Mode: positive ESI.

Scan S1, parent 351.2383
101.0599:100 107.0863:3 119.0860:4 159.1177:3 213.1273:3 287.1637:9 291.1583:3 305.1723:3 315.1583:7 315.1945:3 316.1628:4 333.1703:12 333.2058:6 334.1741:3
Small ions: 101.0599 C5H9O2+. Tentative formulas, best first: C17H35O7+ 0.44. Elutes at 7.2 min.

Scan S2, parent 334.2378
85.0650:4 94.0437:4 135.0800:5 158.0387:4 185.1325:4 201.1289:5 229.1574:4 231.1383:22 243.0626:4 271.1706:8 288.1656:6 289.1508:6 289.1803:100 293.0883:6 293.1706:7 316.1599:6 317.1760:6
Tentative composition C20H32NO3+. The call may need more than this one scan. Estimated probability 0.67. Elutes at 7.3 min.
Annotated peaks: 85.0650 C5H9O+; 135.0800 C9H11O+; 231.1383 C15H19O2+; 271.1706 C18H23O2+; 289.1803 C18H25O3+

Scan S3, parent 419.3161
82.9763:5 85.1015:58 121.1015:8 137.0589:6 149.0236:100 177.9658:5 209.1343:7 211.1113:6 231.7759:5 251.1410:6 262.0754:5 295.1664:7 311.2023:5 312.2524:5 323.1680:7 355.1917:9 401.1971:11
Tentative formulas, best first: C26H43O4+ 0.71. The first would be C26H42O4 as [M+H]+. Under C26H43O4+: main product ions: 211.1113 C15H15O+, 149.0236 C8H5O3+, 121.1015 C9H13+, 85.1015 C6H13+. Elutes at 7.3 min.

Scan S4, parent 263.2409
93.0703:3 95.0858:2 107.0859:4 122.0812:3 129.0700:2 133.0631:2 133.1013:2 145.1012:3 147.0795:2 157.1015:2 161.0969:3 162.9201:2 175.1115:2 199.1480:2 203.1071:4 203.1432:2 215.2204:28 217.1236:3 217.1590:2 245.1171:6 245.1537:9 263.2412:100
Not annotated. Elutes at 7.4 min.

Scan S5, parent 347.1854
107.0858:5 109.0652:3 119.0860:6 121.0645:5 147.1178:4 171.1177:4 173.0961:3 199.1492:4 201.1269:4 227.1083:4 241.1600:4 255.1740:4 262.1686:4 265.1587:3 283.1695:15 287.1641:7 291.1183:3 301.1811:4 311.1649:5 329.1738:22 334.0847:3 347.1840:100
Ion formula C20H27O5+; adduct and structure open. Estimated probability 0.99. Elutes at 8.0 min.
Annotated peaks: 107.0858 C8H11+; 109.0652 C7H9O+; 119.0860 C9H11+; 121.0645 C8H9O+; 147.1178 C11H15+; 171.1177 C13H15+; 173.0961 C12H13O+; 199.1492 C15H19+; 201.1269 C14H17O+; 241.1600 C17H21O+; 255.1740 C18H23O+; 265.1587 C19H21O+; 283.1695 C19H23O2+; 287.1641 C18H23O3+; 301.1811 C19H25O3+; 311.1649 C20H23O3+; 347.1840 C20H27O5+ (precursor)

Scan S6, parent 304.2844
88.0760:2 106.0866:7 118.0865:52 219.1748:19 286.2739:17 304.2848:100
Ion C17H38NO3+, likely [M+H]+ of C17H37NO3; structure open. Estimated probability 0.85. Elutes at 8.1 min.
Candidates for C17H37NO3 [M+H]+, with the chance of each: 0.15 CCCCCCCCCCC(O)CCN(CCO)CCO (in silico); 0.07 CCCCCCCCCCCC(O)CN(CCO)CCO (in silico); 0.78 none of these
Annotated peaks: 88.0760 C4H10NO+; 106.0866 C4H12NO2+; 118.0865 C5H12NO2+; 286.2739 C17H36NO2+; 304.2848 C17H38NO3+ (precursor)

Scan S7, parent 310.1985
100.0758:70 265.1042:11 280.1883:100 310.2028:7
Neutral losses: CH2O to 280.1883. Small ions: 100.0758 C5H10NO+. Elutes at 8.8 min.

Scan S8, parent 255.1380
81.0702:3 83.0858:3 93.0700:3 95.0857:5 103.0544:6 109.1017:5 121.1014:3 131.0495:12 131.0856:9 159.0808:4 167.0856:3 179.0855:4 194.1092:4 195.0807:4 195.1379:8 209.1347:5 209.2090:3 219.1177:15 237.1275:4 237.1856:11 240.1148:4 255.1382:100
Ion C17H19O2+, likely [M+H]+ of C17H18O2; structure open. Estimated probability 0.90. Elutes at 8.9 min.
Annotated peaks: 81.0702 C6H9+; 83.0858 C6H11+; 93.0700 C7H9+; 95.0857 C7H11+; 103.0544 C8H7+; 109.1017 C8H13+; 121.1014 C9H13+; 131.0495 C9H7O+; 131.0856 C10H11+; 159.0808 C11H11O+; 167.0856 C13H11+; 179.0855 C14H11+; 194.1092 C15H14+•; 195.0807 C14H11O+; 219.1177 C17H15+; 237.1275 C17H17O+; 240.1148 C16H16O2+•; 255.1382 C17H19O2+ (precursor)

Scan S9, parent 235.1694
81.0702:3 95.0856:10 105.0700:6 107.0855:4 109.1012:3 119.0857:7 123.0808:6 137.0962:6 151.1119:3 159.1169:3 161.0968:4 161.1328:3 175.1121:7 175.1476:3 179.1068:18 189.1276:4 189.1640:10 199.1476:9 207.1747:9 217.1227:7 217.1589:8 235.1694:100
Tentatively Valerenic acid, CC(=CC1CCC(C)C2CCC(C)=C12)C(=O)O (C15H22O2, [M+H]+). Estimated probability 0.61. Elutes at 9.0 min.
Candidates for C15H22O2 [M+H]+, with the chance of each: 0.61 Valerenic acid, CC(=CC1CCC(C)C2CCC(C)=C12)C(=O)O; 0.04 Polygodial, CC1(C)CCCC2(C)C(C=O)C(C=O)=CCC12; 0.35 none of these
Annotated peaks: 81.0702 C6H9+; 95.0856 C7H11+; 105.0700 C8H9+; 107.0855 C8H11+; 109.1012 C8H13+; 119.0857 C9H11+; 123.0808 C8H11O+; 137.0962 C9H13O+; 151.1119 C10H15O+; 159.1169 C12H15+; 161.0968 C11H13O+; 161.1328 C12H17+; 175.1121 C12H15O+; 175.1476 C13H19+; 179.1068 C11H15O2+; 189.1276 C13H17O+; 189.1640 C14H21+; 199.1476 C15H19+; 207.1747 C14H23O+; 217.1589 C15H21O+; 235.1694 C15H23O2+ (precursor)

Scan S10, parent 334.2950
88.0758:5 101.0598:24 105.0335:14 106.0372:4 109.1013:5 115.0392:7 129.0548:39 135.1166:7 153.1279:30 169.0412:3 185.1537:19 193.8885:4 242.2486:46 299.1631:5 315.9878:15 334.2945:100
Tentative formulas, best first: C18H40NO4+ 0.73. Under C18H40NO4+: main product ions: 242.2486 C15H32NO+, 153.1279 C10H17O+, 135.1166 C10H15+, 129.0548 C6H9O3+, 115.0392 C5H7O3+, 109.1013 C8H13+, 101.0598 C5H9O2+. Elutes at 9.5 min.

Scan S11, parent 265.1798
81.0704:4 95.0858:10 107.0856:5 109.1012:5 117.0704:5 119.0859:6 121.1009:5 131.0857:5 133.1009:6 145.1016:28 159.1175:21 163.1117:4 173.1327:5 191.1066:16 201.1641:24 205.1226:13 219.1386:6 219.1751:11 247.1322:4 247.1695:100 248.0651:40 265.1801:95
Ion C16H25O3+, likely [M+H]+ of C16H24O3; structure open. Estimated probability 0.87. Elutes at 9.5 min.
Annotated peaks: 81.0704 C6H9+; 95.0858 C7H11+; 107.0856 C8H11+; 109.1012 C8H13+; 117.0704 C9H9+; 119.0859 C9H11+; 121.1009 C9H13+; 131.0857 C10H11+; 133.1009 C10H13+; 145.1016 C11H13+; 159.1175 C12H15+; 163.1117 C11H15O+; 173.1327 C13H17+; 191.1066 C12H15O2+; 201.1641 C15H21+; 205.1226 C13H17O2+; 219.1386 C14H19O2+; 219.1751 C15H23O+; 247.1695 C16H23O2+; 265.1801 C16H25O3+ (precursor)

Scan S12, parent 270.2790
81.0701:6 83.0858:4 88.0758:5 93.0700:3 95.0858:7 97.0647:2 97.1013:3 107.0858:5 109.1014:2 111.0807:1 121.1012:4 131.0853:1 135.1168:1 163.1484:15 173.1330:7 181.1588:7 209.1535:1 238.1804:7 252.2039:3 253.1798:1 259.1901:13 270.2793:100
Small ions: 97.1013 C7H13+, 88.0758 C4H10NO+, 83.0858 C6H11+. Elutes at 9.6 min.

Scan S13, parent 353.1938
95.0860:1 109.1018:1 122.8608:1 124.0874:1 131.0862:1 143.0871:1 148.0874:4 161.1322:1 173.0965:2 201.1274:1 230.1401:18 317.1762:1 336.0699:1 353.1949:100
Ion formula C17H30NaO6+; adduct and structure open. This ion alone may not settle the call. Elutes at 9.7 min.

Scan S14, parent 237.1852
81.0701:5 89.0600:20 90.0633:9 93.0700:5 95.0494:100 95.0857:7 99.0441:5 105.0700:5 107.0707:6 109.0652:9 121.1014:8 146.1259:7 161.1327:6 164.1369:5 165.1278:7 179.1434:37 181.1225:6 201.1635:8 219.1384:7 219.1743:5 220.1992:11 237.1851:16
Ion C15H25O2+, likely [M+H]+ of C15H24O2; structure open. Estimated probability 0.70. Elutes at 9.9 min.
Annotated peaks: 81.0701 C6H9+; 93.0700 C7H9+; 95.0494 C6H7O+; 95.0857 C7H11+; 99.0441 C5H7O2+; 105.0700 C8H9+; 109.0652 C7H9O+; 121.1014 C9H13+; 161.1327 C12H17+; 165.1278 C11H17O+; 179.1434 C12H19O+; 181.1225 C11H17O2+; 201.1635 C15H21+; 219.1743 C15H23O+; 237.1851 C15H25O2+ (precursor)

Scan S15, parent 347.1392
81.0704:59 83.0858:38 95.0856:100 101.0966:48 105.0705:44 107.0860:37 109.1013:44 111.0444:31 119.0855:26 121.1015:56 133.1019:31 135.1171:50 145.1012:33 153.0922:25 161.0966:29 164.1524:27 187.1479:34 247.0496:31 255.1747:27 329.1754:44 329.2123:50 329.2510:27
Tentative formulas, best first: C21H19N2O3+ 0.63. The first would be C21H18N2O3 as [M+H]+. Under C21H19N2O3+: peaks explained: 161.0966 C11H13O+, 153.0922 C9H13O2+, 145.1012 C11H13+, 133.1019 C10H13+, 121.1015 C9H13+, 119.0855 C9H11+, 111.0444 C6H7O2+, 107.0860 C8H11+, 105.0705 C8H9+, 95.0856 C7H11+, 83.0858 C6H11+, 81.0704 C6H9+. Elutes at 10.0 min.

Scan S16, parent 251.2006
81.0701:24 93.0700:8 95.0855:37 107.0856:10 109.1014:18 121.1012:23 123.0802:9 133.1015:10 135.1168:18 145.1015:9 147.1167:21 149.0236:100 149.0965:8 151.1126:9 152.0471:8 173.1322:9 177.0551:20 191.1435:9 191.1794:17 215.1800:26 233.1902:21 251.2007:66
Ion formula C16H27O2+; adduct and structure open. Estimated probability 0.99. Elutes at 10.1 min.
Annotated peaks: 81.0701 C6H9+; 93.0700 C7H9+; 95.0855 C7H11+; 107.0856 C8H11+; 109.1014 C8H13+; 121.1012 C9H13+; 123.0802 C8H11O+; 133.1015 C10H13+; 135.1168 C10H15+; 147.1167 C11H15+; 149.0965 C10H13O+; 151.1126 C10H15O+; 173.1322 C13H17+; 191.1435 C13H19O+; 191.1794 C14H23+; 215.1800 C16H23+; 233.1902 C16H25O+; 251.2007 C16H27O2+ (precursor)

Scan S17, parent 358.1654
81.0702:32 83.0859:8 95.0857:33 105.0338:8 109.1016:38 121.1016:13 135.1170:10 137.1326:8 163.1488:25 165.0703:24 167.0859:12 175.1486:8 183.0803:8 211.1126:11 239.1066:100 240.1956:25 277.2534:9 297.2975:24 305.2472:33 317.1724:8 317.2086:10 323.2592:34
Tentative composition C20H24NO5+. Estimated probability 0.78. Elutes at 10.2 min.
Annotated peaks: 81.0702 C6H9+; 83.0859 C6H11+; 95.0857 C7H11+; 105.0338 C7H5O+; 109.1016 C8H13+; 121.1016 C9H13+; 135.1170 C10H15+; 137.1326 C10H17+; 163.1488 C12H19+; 165.0703 C13H9+; 167.0859 C13H11+; 175.1486 C13H19+; 183.0803 C13H11O+; 211.1126 C15H15O+; 239.1066 C16H15O2+

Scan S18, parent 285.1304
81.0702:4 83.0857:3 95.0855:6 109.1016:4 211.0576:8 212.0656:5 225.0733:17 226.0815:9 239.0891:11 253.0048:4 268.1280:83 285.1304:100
Ion C18H21OS+, likely [M+H]+ of C18H20OS; structure open. Estimated probability 0.76. Elutes at 10.5 min.
Annotated peaks: 81.0702 C6H9+; 83.0857 C6H11+; 95.0855 C7H11+; 109.1016 C8H13+; 211.0576 C14H11S+; 225.0733 C15H13S+; 226.0815 C15H14S+•; 239.0891 C16H15S+; 268.1280 C18H20S+•; 285.1304 C18H21OS+ (precursor)

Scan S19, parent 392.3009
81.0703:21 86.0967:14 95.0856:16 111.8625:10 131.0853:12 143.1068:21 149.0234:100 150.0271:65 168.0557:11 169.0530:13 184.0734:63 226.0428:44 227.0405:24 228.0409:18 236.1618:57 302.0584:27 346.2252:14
Small ions: 168.0557 C10H6N3+, 143.1068 C8H15O2+, 131.0853 C10H11+, 95.0856 C7H11+, 86.0967 C5H12N+, 81.0703 C6H9+. Elutes at 10.5 min.

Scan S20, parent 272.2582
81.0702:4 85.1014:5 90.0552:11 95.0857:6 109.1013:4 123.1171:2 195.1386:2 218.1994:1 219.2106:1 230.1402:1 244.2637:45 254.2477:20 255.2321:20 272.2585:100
A weak lead: NAE 14:0, C16H33NO2, [M+H]+. Estimated probability 0.54. Elutes at 10.6 min.
Annotated peaks: 81.0702 C6H9+; 85.1014 C6H13+; 90.0552 C3H8NO2+; 95.0857 C7H11+; 109.1013 C8H13+; 244.2637 C15H34NO+; 254.2477 C16H32NO+; 255.2321 C16H31O2+; 272.2585 C16H34NO2+ (precursor)

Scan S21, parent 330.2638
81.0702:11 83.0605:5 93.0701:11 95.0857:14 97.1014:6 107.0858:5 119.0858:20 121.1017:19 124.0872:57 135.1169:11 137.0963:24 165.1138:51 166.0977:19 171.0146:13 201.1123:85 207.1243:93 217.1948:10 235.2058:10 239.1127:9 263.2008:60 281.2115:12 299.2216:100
Neutral losses: CH5N to 299.2216. Small ions: 165.1138 C8H13N4+, 124.0872 C6H10N3+, 121.1017 C9H13+, 119.0858 C9H11+, 107.0858 C8H11+, 97.1014 C7H13+, 95.0857 C7H11+, 93.0701 C7H9+, 83.0605 C4H7N2+, 81.0702 C6H9+. Elutes at 10.7 min.

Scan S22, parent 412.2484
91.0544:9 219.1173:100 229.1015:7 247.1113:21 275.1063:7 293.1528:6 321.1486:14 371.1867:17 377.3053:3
Ion C25H34NO4+, likely [M+NH4]+ of C25H30O4; structure open. Estimated probability 0.84. Elutes at 10.7 min.
Annotated peaks: 91.0544 C7H7+; 219.1173 C17H15+

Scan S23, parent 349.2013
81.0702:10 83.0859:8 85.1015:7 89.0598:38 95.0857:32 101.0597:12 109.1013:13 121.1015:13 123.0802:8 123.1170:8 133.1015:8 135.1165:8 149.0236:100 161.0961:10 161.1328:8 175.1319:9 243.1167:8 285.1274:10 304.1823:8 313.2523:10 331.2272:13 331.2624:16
Ion C20H29O5+, likely [M+H]+ of C20H28O5; structure open. Estimated probability 0.87. Elutes at 10.8 min.
Annotated peaks: 81.0702 C6H9+; 83.0859 C6H11+; 85.1015 C6H13+; 95.0857 C7H11+; 101.0597 C5H9O2+; 109.1013 C8H13+; 121.1015 C9H13+; 123.0802 C8H11O+; 123.1170 C9H15+; 133.1015 C10H13+; 135.1165 C10H15+; 149.0236 C8H5O3+; 161.0961 C11H13O+; 161.1328 C12H17+

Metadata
Source given for the study: environmental samples
Mass spectrometer: Q-Exactive
Preparation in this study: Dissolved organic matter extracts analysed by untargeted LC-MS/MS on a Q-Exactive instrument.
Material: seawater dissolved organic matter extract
Method: Q-Exactive LC-MS/MS
Dataset: DOM Scripps Pier - 02162016
